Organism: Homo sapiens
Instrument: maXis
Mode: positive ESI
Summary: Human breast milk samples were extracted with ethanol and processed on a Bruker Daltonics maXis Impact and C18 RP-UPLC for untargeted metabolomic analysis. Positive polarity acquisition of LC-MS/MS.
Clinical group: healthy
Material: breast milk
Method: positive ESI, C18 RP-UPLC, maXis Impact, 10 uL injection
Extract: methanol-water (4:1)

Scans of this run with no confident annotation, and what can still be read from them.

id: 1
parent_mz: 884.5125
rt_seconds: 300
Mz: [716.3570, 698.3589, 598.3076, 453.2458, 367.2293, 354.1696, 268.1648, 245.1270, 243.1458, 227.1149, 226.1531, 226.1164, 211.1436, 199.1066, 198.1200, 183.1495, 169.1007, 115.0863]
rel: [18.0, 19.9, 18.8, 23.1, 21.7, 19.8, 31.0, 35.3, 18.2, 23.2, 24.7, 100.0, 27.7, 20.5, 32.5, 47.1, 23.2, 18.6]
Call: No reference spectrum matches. Formula: undetermined. Small ions: 169.1007 C13H13+, 115.0863 C5H11N2O+.

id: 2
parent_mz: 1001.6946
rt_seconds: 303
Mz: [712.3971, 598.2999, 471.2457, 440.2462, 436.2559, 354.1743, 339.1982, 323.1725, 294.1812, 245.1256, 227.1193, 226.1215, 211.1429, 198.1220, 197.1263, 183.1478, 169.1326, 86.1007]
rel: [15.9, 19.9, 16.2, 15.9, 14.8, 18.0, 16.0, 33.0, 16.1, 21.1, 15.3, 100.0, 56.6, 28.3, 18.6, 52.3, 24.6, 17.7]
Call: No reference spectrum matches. Formula: undetermined.

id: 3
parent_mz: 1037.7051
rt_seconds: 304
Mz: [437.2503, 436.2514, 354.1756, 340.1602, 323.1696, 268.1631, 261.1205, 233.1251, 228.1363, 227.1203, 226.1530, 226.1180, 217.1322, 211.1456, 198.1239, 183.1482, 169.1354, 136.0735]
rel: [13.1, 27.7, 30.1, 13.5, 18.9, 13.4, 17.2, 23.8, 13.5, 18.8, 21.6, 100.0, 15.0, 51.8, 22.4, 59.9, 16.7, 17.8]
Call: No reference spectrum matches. Formula: undetermined.

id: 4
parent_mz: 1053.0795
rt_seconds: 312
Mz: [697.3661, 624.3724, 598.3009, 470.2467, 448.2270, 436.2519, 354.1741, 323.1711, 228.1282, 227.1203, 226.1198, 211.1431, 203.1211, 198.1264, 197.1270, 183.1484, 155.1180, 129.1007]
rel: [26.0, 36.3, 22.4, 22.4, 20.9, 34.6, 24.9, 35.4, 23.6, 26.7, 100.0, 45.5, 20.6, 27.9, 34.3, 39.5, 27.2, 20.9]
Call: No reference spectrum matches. Formula: undetermined. Small ions: 155.1180 C8H15N2O+.

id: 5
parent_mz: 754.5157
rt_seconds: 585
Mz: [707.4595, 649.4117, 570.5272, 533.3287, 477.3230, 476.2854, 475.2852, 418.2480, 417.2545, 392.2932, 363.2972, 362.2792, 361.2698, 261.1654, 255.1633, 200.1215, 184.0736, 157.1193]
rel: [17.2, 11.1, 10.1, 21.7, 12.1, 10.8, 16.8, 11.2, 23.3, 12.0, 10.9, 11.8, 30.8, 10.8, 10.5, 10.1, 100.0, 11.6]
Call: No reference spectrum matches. Formula: undetermined.

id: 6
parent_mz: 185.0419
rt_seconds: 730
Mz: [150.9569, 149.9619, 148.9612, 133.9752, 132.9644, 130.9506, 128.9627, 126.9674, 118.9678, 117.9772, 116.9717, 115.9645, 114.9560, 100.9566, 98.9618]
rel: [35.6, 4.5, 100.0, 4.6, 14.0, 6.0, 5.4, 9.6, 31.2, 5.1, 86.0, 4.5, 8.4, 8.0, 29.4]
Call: Ion formula probably C6H10NaO5+. May be an in-source fragment. Some main peaks are unassigned, so the spectrum may be mixed.
